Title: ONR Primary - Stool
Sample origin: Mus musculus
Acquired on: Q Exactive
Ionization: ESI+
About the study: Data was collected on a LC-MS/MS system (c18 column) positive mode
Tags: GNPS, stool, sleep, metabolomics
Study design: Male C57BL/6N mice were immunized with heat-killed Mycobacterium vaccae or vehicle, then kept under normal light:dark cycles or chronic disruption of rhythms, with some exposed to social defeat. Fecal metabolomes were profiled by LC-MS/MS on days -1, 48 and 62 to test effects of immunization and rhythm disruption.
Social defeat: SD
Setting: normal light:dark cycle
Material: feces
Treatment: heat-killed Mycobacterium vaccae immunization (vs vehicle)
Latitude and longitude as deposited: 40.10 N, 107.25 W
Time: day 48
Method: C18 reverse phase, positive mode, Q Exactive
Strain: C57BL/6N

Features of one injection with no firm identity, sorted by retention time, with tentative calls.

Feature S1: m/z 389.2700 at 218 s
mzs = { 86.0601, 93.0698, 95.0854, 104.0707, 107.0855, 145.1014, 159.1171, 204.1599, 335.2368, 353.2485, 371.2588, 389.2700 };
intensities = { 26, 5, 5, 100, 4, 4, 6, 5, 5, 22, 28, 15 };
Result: Best ion formula, uncertain: C24H37O4+. A better scan would help confirm this. Much of the strong signal is not assigned to this ion.

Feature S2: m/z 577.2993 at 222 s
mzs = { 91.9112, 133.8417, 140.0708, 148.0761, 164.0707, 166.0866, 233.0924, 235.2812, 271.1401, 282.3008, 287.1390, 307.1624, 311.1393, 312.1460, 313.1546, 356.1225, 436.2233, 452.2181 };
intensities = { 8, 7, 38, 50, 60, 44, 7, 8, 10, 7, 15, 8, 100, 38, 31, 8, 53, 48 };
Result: Best ion formula, uncertain: C32H41N4O6+. Confidence 0.58.
Fragment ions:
  452.2181 C25H30N3O5+ (loss of C7H11NO)
  436.2233 C25H30N3O4+ (loss of C7H11NO2)
  356.1225 C18H18N3O5+
  313.1546 C18H21N2O3+
  312.1460 C18H20N2O3+•
  311.1393 C18H19N2O3+
  307.1624 C11H23N4O6+
  287.1390 C16H19N2O3+
  271.1401 C11H19N4O4+
  233.0924 C12H13N2O3+
  166.0866 C9H12NO2+
  164.0707 C9H10NO2+
  148.0761 C9H10NO+
  140.0708 C7H10NO2+

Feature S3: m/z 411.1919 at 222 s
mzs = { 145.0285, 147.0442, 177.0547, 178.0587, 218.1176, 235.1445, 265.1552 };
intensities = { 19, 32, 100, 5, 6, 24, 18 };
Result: Likely COc1cc(C=CC(=O)NCCCCNC(=O)C=Cc2ccc(O)cc2)ccc1O (C23H26N2O5, [M+H]+). Confidence 0.72.
Possible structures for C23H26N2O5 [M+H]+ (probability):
  COc1cc(C=CC(=O)NCCCCNC(=O)C=Cc2ccc(O)cc2)ccc1O, p=0.72
  Coumaroyl feruloylputrescine, COc1cc(C=CC(=O)N(CCCCN)C(=O)C=Cc2ccc(O)cc2)ccc1O, p=0.04
  not listed, p=0.24
Fragment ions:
  265.1552 C14H21N2O3+ (loss of C9H6O2)
  235.1445 C13H19N2O2+ from *NCCCCNC(=O)C=Cc1ccc(O)cc1
  218.1176 C13H16NO2+ from *CCCCNC(=O)C=Cc1ccc(O)cc1
  177.0547 C10H9O3+ feruloyl acylium
  147.0442 C9H7O2+ coumaroyl acylium
  145.0285 C9H5O2+

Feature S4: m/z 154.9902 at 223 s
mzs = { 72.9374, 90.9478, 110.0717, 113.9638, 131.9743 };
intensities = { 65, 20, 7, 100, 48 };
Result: Likely inorganic or metal-containing ion. Confidence 0.80.

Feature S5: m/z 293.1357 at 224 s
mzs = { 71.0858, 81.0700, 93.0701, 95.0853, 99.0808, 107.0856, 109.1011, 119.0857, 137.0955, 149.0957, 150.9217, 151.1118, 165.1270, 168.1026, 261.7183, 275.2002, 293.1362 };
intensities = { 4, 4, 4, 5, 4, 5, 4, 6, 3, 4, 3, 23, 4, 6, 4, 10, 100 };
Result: Best ion formula, uncertain: C14H22NaO5+. A better scan would help confirm this. Confidence 0.72.
Fragment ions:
  293.1362 C14H22NaO5+ precursor
  165.1270 C11H17O+ (loss of C3H5NaO4)
  151.1118 C10H15O+ (loss of C4H7NaO4)
  149.0957 C10H13O+ (loss of C4H9NaO4)
  137.0955 C9H13O+ (loss of C5H9NaO4)
  119.0857 C9H11+ (loss of C5H11NaO5)
  109.1011 C8H13+ (loss of C6H9NaO5)
  107.0856 C8H11+ (loss of C6H11NaO5)
  99.0808 C6H11O+ (loss of C8H11NaO4)
  95.0853 C7H11+ (loss of C7H11NaO5)
  93.0701 C7H9+
  81.0700 C6H9+
  71.0858 C5H11+

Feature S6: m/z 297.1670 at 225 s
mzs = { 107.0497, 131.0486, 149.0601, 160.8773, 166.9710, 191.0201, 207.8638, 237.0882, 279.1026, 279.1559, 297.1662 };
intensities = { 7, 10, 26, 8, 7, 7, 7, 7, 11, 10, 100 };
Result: Best ion formula, uncertain: C14H26NaO5+. A better scan would help confirm this. Confidence 0.77.
Fragment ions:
  297.1662 C14H26NaO5+ precursor
  279.1559 C14H24NaO4+ (loss of H2O)
  149.0601 C9H9O2+ (loss of C5H17NaO3)
  131.0486 C9H7O+ (loss of C5H19NaO4)
  107.0497 C7H7O+ (loss of C7H19NaO4)

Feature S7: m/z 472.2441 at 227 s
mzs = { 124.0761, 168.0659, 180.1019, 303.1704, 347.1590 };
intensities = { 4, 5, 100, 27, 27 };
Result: Fragments with one fitting formula: 168.0659 C8H10NO3+. Candidate ion formulas, none certain: C25H34N3O6+ 0.43. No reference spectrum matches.

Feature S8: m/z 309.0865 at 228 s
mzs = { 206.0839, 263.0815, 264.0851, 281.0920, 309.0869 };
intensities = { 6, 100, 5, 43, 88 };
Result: Likely Flazin, O=C(O)c1cc2c([nH]c3ccccc32)c(-c2ccc(CO)o2)n1 (C17H12N2O4, [M+H]+). Confidence 0.75.
Possible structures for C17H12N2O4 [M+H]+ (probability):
  Flazin, O=C(O)c1cc2c([nH]c3ccccc32)c(-c2ccc(CO)o2)n1, p=0.75
  not listed, p=0.25
Fragment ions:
  309.0869 C17H13N2O4+ precursor
  281.0920 C16H13N2O3+ (loss of CO)
  263.0815 C16H11N2O2+ (loss of CH2O2)

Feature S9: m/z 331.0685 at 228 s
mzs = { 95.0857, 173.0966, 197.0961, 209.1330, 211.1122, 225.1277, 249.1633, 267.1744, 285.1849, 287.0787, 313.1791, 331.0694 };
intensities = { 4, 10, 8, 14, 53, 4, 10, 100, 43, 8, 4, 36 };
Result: Composition C17H12N2NaO4+; not identified further. This ion alone may not settle the call. Much of the strong signal is not assigned to this ion.

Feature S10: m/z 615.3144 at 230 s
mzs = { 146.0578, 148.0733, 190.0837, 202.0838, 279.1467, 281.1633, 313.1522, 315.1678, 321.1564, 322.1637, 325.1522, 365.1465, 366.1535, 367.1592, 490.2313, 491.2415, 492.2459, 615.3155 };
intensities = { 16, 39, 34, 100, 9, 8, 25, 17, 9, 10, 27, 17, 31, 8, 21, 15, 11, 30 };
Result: [M+Na]+ of C33H44N4O6; best candidate, uncertain: Urobilinogen, CCC1=C(C)C(Cc2[nH]c(Cc3[nH]c(CC4NC(=O)C(C)=C4CC)c(C)c3CCC(=O)O)c(CCC(=O)O)c2C)NC1=O. Confidence 0.64.
Possible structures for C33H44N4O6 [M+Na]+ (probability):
  Urobilinogen, CCC1=C(C)C(Cc2[nH]c(Cc3[nH]c(CC4NC(=O)C(C)=C4CC)c(C)c3CCC(=O)O)c(CCC(=O)O)c2C)NC1=O, p=0.64
  CCC1=C(C)C(Cc2[nH]c(Cc3[nH]c(CC4NC(=O)C(CC)=C4C)c(C)c3CCC(=O)O)c(CCC(=O)O)c2C)NC1=O, p=0.04
  not listed, p=0.32
Fragment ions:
  615.3155 C33H44N4NaO6+ precursor
  492.2459 C26H35N3NaO5+ (loss of C7H9NO)
  490.2313 C26H33N3NaO5+ (loss of C7H11NO)
  281.1633 C16H22N2NaO+
  279.1467 C16H20N2NaO+
  202.0838 C10H13NNaO2+
  190.0837 C9H13NNaO2+
  148.0733 C7H11NNaO+
  146.0578 C7H9NNaO+

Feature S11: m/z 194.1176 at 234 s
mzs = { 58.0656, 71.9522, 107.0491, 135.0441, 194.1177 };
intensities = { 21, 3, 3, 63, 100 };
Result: [M]+ of C11H16NO2; best candidate, uncertain: (4-carboxyphenyl)methyl-trimethylazanium, C[N+](C)(C)Cc1ccc(C(=O)O)cc1. Confidence 0.57.
Possible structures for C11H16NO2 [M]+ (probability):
  (4-carboxyphenyl)methyl-trimethylazanium, C[N+](C)(C)Cc1ccc(C(=O)O)cc1, p=0.57
  (3-carboxyphenyl)methyl-trimethylazanium, C[N+](C)(C)Cc1cccc(C(=O)O)c1, p=0.06
  not listed, p=0.37
Fragment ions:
  194.1177 C11H16NO2+ precursor
  135.0441 C8H7O2+ (loss of C3H9N)
  107.0491 C7H7O+ (loss of C4H9NO)
  58.0656 C3H8N+ (loss of C8H8O2)

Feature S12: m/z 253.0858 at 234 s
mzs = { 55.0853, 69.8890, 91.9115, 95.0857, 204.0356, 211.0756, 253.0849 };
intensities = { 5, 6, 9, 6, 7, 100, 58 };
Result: Best ion formula, uncertain: C16H13O3+. Confidence 0.86.
Possible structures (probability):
  (9-oxo-10H-anthracen-2-yl) acetate, CC(=O)Oc1ccc2c(c1)C(=O)c1ccccc1C2 as [M+H]+, p=0.11
  (4-acetyloxy-3-phenylphenyl) acetate, CC(=O)Oc1ccc(OC(C)=O)c(-c2ccccc2)c1 as [M+H-H2O]+, p=0.04
  1-(7-acetyldibenzofuran-3-yl)ethanone, CC(=O)c1ccc2c(c1)oc1cc(C(C)=O)ccc12 as [M+H]+, p=0.03
  not listed, p=0.82
Fragment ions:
  253.0849 C16H13O3+ precursor
  211.0756 C14H11O2+ (loss of C2H2O)

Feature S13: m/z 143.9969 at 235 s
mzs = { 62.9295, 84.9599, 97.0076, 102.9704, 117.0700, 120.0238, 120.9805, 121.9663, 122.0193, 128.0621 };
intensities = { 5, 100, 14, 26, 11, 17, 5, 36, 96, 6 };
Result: Likely inorganic or metal-containing ion. A better scan would help confirm this. Confidence 0.78.

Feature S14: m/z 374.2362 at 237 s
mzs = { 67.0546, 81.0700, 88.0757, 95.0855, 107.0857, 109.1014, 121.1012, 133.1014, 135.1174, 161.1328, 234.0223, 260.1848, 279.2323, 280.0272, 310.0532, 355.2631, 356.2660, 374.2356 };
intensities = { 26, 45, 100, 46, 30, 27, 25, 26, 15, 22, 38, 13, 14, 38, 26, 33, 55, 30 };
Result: Fragments with one fitting formula: 161.1328 C12H17+, 135.1174 C10H15+, 133.1014 C10H13+, 121.1012 C9H13+, 109.1014 C8H13+, 107.0857 C8H11+, 95.0855 C7H11+, 88.0757 C4H10NO+, 81.0700 C6H9+, 67.0546 C5H7+. Formula: undetermined. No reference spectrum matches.

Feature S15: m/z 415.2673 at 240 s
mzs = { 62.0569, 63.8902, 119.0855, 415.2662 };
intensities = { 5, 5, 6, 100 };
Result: Best ion formula, uncertain: C26H41P2+.
